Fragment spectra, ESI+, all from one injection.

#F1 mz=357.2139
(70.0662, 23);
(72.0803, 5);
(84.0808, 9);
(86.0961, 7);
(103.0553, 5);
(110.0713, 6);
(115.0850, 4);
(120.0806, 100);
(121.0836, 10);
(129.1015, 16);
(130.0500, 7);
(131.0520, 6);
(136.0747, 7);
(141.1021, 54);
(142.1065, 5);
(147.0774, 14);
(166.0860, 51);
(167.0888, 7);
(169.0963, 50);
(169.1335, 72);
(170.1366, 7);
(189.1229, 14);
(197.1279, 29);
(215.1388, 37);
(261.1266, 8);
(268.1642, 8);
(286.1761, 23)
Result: Likely formula C16H28N4O5 ([M+H]+, ion C16H29N4O5+). Likely class: Polypeptides. Estimated probability 0.83. Retention time: 0.5 min.
Possible structures for C16H28N4O5 [M+H]+ (probability): CC(N)C(=O)N1CCCC1C(=O)NC(C(=O)NC(C)C(=O)O)C(C)C (in silico) 13%; none of these 87%
Assigned peaks: 286.1761 C13H24N3O4+ (C3H5NO lost); 268.1642 C13H22N3O3+ (C3H7NO2 lost); 215.1388 C10H19N2O3+; 197.1279 C10H17N2O2+; 189.1229 C8H17N2O3+; 169.1335 C9H17N2O+; 169.0963 C8H13N2O2+; 166.0860 C9H12NO2+; 141.1021 C7H13N2O+; 136.0747 C8H10NO+; 130.0500 C5H8NO3+; 110.0713 C5H8N3+; 86.0961 C5H12N+; 84.0808 C5H10N+; 72.0803 C4H10N+

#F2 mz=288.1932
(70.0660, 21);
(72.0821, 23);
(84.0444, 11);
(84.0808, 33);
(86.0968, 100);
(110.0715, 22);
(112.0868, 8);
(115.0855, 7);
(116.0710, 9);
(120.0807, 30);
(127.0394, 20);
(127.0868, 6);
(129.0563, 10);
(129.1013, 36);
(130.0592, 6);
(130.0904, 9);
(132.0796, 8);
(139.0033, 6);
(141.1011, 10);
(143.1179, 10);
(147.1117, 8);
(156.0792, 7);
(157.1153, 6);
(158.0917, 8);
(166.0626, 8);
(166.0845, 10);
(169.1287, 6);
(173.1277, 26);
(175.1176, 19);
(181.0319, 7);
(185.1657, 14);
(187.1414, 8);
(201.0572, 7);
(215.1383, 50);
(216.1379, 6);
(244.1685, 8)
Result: By mass alone: 143.1179 C7H15N2O+, 127.0868 C6H11N2O+, 127.0394 C6H7O3+, 116.0710 C5H10NO2+, 86.0968 C5H12N+, 84.0808 C5H10N+, 84.0444 C4H6NO+. Often a marker: 86.0968 (leucine or isoleucine immonium), 84.0808 (lysine or pipecolate immonium); isomers are possible. Retention time: 0.6 min.

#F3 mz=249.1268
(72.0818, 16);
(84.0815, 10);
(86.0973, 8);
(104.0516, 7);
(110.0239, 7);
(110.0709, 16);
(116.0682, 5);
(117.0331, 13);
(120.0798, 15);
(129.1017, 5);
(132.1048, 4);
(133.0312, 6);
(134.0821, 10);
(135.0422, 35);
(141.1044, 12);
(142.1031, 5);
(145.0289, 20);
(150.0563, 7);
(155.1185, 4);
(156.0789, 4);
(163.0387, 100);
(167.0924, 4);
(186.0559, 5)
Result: Tentative composition C10H21N2O3S+. This spectrum alone may not be enough to confirm it. Some main peaks are unassigned, so the spectrum may be mixed. Retention time: 0.6 min.

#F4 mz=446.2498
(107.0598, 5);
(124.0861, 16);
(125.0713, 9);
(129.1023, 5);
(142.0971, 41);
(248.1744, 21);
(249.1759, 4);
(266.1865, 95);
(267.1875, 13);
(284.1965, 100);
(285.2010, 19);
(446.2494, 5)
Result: Likely formula C20H35N3O8 ([M+H]+, ion C20H36N3O8+). Estimated probability 0.79. Retention time: 0.6 min.
Assigned peaks: 446.2494 precursor; 284.1965 C14H26N3O3+; 266.1865 C14H24N3O2+; 248.1744 C14H22N3O+; 142.0971 C6H12N3O+; 125.0713 C6H9N2O+; 124.0861 C6H10N3+; 107.0598 C6H7N2+

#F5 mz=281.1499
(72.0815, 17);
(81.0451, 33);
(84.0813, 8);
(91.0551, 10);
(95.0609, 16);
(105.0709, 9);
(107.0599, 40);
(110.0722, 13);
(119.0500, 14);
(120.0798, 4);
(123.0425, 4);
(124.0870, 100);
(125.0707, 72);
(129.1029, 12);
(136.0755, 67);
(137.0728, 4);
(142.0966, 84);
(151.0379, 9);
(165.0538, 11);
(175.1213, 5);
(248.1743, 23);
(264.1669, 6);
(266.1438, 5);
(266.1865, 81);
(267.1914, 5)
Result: By mass alone: 136.0755 C8H10NO+, 107.0599 C6H7N2+, 95.0609 C5H7N2+, 84.0813 C5H10N+, 81.0451 C4H5N2+, 72.0815 C4H10N+. Often a marker: 136.0755 (tyrosine immonium); isomers are possible. Retention time: 0.6 min.

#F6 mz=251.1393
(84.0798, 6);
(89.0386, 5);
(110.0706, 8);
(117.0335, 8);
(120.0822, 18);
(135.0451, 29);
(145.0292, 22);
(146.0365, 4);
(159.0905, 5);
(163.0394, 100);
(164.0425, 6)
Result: Tentative composition C13H19N2O3+. This ion alone may not settle the call. Estimated probability 0.67. Retention time: 0.7 min.
Assigned peaks: 163.0394 C9H7O3+ (C4H12N2 lost); 159.0905 C10H11N2+ (C3H8O3 lost); 117.0335 C8H5O+; 89.0386 C7H5+; 84.0798 C5H10N+

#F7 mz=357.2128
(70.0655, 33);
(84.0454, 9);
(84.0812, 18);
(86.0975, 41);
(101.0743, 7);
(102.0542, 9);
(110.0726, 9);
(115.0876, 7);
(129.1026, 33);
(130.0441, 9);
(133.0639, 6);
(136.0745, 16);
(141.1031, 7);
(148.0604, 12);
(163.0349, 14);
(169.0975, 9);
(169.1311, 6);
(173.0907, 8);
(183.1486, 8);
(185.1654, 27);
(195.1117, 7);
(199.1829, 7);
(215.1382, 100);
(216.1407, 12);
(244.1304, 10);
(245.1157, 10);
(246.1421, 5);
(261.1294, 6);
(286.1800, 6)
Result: Likely formula C16H28N4O5 ([M+H]+, ion C16H29N4O5+). Likely class: Polypeptides. A better scan would help confirm this. Estimated probability 0.76. Retention time: 0.7 min.
Possible structures for C16H28N4O5 [M+H]+ (probability): CC(N)C(=O)N1CCCC1C(=O)NC(C(=O)NC(C)C(=O)O)C(C)C (in silico) 10%; none of these 90%
Assigned peaks: 215.1382 C10H19N2O3+; 195.1117 C10H15N2O2+; 185.1654 C10H21N2O+; 183.1486 C10H19N2O+; 169.0975 C8H13N2O2+; 163.0349 C4H7N2O5+; 148.0604 C5H10NO4+; 136.0745 C6H8N4+•; 133.0639 C9H9O+; 102.0542 C4H8NO2+; 84.0812 C5H10N+; 70.0655 C4H8N+

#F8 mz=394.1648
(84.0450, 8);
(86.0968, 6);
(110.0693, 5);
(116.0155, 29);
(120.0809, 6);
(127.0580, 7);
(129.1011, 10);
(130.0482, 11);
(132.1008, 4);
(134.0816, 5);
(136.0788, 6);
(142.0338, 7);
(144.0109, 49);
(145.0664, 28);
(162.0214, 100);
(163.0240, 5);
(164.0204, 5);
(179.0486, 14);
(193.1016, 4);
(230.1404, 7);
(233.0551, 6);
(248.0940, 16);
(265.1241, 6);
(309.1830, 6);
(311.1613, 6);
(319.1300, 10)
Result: Tentatively CCCC(O)CSCC(NC(=O)CCC(N)C(=O)O)C(=O)NCC(=O)O or a related isomer (C15H27N3O7S, [M+H]+). Likely class: Carboxylic acids and derivatives. Estimated probability 0.52. Retention time: 0.7 min.
Possible structures for C15H27N3O7S [M+H]+ (probability): NC(CCC(=O)NC(CSCCCCCO)C(=O)NCC(=O)O)C(=O)O 9%; CC(C)(CCO)SCC(NC(=O)CCC(N)C(=O)O)C(=O)NCC(=O)O 9%; CCCC(O)CSCC(NC(=O)CCC(N)C(=O)O)C(=O)NCC(=O)O 5%; none of these 77%
Assigned peaks: 319.1300 C13H23N2O5S+ (C2H5NO2 lost); 311.1613 C15H23N2O5+ (H5NO2S lost); 248.0940 C10H18NO4S+; 162.0214 C5H8NO3S+; 144.0109 C5H6NO2S+; 142.0338 C2H8NO6+; 136.0788 C5H14NOS+; 134.0816 C5H12NO3+; 132.1008 C6H14NO2+; 127.0580 C7H11S+; 116.0155 C4H6NOS+; 86.0968 C5H12N+; 84.0450 C4H6NO+

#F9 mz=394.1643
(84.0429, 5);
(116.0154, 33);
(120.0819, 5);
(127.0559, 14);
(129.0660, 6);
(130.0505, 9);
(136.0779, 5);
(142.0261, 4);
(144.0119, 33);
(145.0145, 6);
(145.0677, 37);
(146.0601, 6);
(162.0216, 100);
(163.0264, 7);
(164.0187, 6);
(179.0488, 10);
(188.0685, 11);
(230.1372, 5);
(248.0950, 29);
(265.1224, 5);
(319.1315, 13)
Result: Tentatively CCCC(O)CSCC(NC(=O)CCC(N)C(=O)O)C(=O)NCC(=O)O or a related isomer (C15H27N3O7S, [M+H]+). Likely class: Carboxylic acids and derivatives. Estimated probability 0.52. Retention time: 0.8 min.
Possible structures for C15H27N3O7S [M+H]+ (probability): NC(CCC(=O)NC(CSCCCCCO)C(=O)NCC(=O)O)C(=O)O 9%; CC(C)(CCO)SCC(NC(=O)CCC(N)C(=O)O)C(=O)NCC(=O)O 9%; CCCC(O)CSCC(NC(=O)CCC(N)C(=O)O)C(=O)NCC(=O)O 5%; none of these 77%
Assigned peaks: 319.1315 C13H23N2O5S+ (C2H5NO2 lost); 265.1224 C10H21N2O4S+; 248.0950 C10H18NO4S+; 230.1372 C11H20NO4+; 164.0187 C4H6NO6+; 162.0216 C5H8NO3S+; 146.0601 C9H8NO+; 145.0677 C7H13OS+; 144.0119 C5H6NO2S+; 136.0779 C5H14NOS+; 130.0505 C5H8NO3+; 129.0660 C5H9N2O2+; 116.0154 C4H6NOS+

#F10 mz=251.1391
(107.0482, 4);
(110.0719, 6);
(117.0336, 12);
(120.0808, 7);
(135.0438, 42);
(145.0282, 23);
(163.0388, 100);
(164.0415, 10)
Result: [M+H]+ of C13H18N2O3, probably Caffeoyl putrescin, NCCCCNC(=O)C=Cc1ccc(O)c(O)c1. Likely class: Cinnamic acids and derivatives. Estimated probability 0.88. Retention time: 0.8 min.
Possible structures for C13H18N2O3 [M+H]+ (probability): Caffeoyl putrescin, NCCCCNC(=O)C=Cc1ccc(O)c(O)c1 88%; none of these 12%
Assigned peaks: 163.0388 C9H7O3+ caffeoyl acylium; 135.0438 C8H7O2+ (piece *C=Cc1ccc(O)c(O)c1); 117.0336 C8H5O+; 107.0482 C7H7O+

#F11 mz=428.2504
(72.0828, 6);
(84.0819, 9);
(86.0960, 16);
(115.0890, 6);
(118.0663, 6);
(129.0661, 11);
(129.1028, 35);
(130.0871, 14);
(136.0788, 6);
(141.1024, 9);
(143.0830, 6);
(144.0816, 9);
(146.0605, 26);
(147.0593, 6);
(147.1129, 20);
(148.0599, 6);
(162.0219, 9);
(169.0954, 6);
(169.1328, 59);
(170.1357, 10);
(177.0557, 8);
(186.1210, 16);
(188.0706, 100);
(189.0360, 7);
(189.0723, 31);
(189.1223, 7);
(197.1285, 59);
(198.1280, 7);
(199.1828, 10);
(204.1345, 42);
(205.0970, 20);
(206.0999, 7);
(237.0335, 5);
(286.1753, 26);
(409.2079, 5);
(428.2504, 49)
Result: Tentative composition C19H34N5O6+. This ion alone may not settle the call. Estimated probability 0.69. Retention time: 0.8 min.
Assigned peaks: 428.2504 precursor; 286.1753 C13H24N3O4+; 205.0970 C11H13N2O2+; 204.1345 C8H18N3O3+; 198.1280 C14H16N+; 197.1285 C10H17N2O2+; 189.1223 C8H17N2O3+; 188.0706 C11H10NO2+; 169.1328 C9H17N2O+; 148.0599 C5H10NO4+; 147.1129 C6H15N2O2+; 146.0605 C9H8NO+; 141.1024 C7H13N2O+; 129.0661 C5H9N2O2+; 86.0960 C5H12N+

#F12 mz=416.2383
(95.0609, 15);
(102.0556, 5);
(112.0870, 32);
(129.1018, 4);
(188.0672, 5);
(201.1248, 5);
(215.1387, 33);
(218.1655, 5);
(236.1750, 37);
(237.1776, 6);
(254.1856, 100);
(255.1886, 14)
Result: Likely formula C19H33N3O7 ([M+H]+, ion C19H34N3O7+). Estimated probability 0.78. Retention time: 0.8 min.
Assigned peaks: 254.1856 C13H24N3O2+; 236.1750 C13H22N3O+; 218.1655 C13H20N3+; 215.1387 C10H19N2O3+; 188.0672 C6H10N3O4+; 112.0870 C5H10N3+; 102.0556 C4H8NO2+; 95.0609 C5H7N2+

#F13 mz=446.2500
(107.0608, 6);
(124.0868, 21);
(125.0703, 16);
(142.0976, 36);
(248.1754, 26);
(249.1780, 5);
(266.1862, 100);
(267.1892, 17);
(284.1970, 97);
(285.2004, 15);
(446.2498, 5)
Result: Likely formula C20H35N3O8 ([M+H]+, ion C20H36N3O8+). Estimated probability 0.80. Retention time: 0.8 min.
Assigned peaks: 446.2498 precursor; 284.1970 C14H26N3O3+; 266.1862 C14H24N3O2+; 248.1754 C14H22N3O+; 142.0976 C6H12N3O+; 125.0703 C6H9N2O+; 124.0868 C6H10N3+; 107.0608 C6H7N2+

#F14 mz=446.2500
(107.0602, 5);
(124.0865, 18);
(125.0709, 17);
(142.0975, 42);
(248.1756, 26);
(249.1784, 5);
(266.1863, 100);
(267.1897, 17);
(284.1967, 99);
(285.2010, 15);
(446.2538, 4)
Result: Likely formula C20H35N3O8 ([M+H]+, ion C20H36N3O8+). Estimated probability 0.80. Retention time: 0.9 min.
Assigned peaks: 446.2538 precursor; 284.1967 C14H26N3O3+; 266.1863 C14H24N3O2+; 248.1756 C14H22N3O+; 142.0975 C6H12N3O+; 125.0709 C6H9N2O+; 124.0865 C6H10N3+; 107.0602 C6H7N2+

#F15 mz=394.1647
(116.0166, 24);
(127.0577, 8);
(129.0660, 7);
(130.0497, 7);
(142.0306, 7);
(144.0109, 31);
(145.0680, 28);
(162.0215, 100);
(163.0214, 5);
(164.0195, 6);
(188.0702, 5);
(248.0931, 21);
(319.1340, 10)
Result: Tentatively CCCC(O)CSCC(NC(=O)CCC(N)C(=O)O)C(=O)NCC(=O)O or a related isomer (C15H27N3O7S, [M+H]+). Likely class: Carboxylic acids and derivatives. Estimated probability 0.52. Retention time: 1.0 min.
Possible structures for C15H27N3O7S [M+H]+ (probability): NC(CCC(=O)NC(CSCCCCCO)C(=O)NCC(=O)O)C(=O)O 9%; CC(C)(CCO)SCC(NC(=O)CCC(N)C(=O)O)C(=O)NCC(=O)O 9%; CCCC(O)CSCC(NC(=O)CCC(N)C(=O)O)C(=O)NCC(=O)O 5%; none of these 77%
Assigned peaks: 188.0702 C11H10NO2+; 164.0195 C4H6NO6+; 163.0214 C9H7OS+; 162.0215 C5H8NO3S+; 145.0680 C7H13OS+; 144.0109 C5H6NO2S+; 130.0497 C5H8NO3+; 129.0660 C5H9N2O2+; 127.0577 C7H11S+; 116.0166 C4H6NOS+

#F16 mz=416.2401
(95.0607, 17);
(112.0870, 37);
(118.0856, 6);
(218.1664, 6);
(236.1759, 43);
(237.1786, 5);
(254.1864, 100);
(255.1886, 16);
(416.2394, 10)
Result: Likely formula C19H33N3O7 ([M+H]+, ion C19H34N3O7+). Estimated probability 0.81. Retention time: 1.0 min.
Assigned peaks: 416.2394 precursor; 254.1864 C13H24N3O2+; 236.1759 C13H22N3O+; 118.0856 C5H12NO2+; 112.0870 C5H10N3+; 95.0607 C5H7N2+

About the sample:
Source given for the study: food metagenome
Instrument: maXis
Extract: ethanol
Method: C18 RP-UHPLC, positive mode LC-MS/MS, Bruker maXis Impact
Material: Tomatoes_canned_low_sodium
Food description: tomato
Data set: GFOP - Food - Plate22 grain complex
Tags: Global FoodOmics, GFOP, grain, complex, metabolome, microbiome
